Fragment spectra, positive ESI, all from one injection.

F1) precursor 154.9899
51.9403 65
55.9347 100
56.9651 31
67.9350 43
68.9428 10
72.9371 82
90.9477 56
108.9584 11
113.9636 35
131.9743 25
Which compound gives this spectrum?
Reads as inorganic or metal-containing ion. Retention 8 s.

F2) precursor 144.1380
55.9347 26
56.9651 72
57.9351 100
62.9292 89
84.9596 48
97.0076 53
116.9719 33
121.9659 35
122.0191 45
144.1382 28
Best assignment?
Composition C8H18NO+; not identified further. This scan alone may not settle the call. Much of the strong signal is not assigned to this ion. Retention 9 s.

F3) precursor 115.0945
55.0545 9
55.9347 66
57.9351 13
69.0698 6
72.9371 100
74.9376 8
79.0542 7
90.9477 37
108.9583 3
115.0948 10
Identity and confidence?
Composition C6H12NO+; not identified further. The selected precursor is its M+1 isotope peak. Retention 9 s.

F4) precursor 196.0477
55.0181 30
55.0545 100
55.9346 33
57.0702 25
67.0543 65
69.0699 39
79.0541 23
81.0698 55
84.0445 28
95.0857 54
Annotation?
By mass alone: 84.0445 C4H6NO+, 55.0181 C3H3O+. Retention 9 s.

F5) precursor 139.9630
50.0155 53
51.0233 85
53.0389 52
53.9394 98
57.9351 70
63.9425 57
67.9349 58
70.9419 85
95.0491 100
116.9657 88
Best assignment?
Reads as inorganic or metal-containing ion. Retention 10 s.

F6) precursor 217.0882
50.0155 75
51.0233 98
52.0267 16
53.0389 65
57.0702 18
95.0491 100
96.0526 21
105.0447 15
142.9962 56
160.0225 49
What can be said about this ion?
By mass alone: 95.0491 C6H7O+, 57.0702 C4H9+, 53.0389 C4H5+, 51.0233 C4H3+. Candidate ion formulas, none certain: C10H17O3S+, score 0.30. Retention 10 s.

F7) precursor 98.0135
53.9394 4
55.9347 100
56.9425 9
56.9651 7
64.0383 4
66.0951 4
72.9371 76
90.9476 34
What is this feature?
Reads as inorganic or metal-containing ion. Retention 10 s.

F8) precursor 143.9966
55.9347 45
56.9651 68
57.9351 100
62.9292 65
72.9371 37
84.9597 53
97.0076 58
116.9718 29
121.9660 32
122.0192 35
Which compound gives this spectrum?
Reads as inorganic or metal-containing ion. This scan alone may not settle the call. Retention 11 s.

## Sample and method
Organism: Homo sapiens
MS platform: Q Exactive
Run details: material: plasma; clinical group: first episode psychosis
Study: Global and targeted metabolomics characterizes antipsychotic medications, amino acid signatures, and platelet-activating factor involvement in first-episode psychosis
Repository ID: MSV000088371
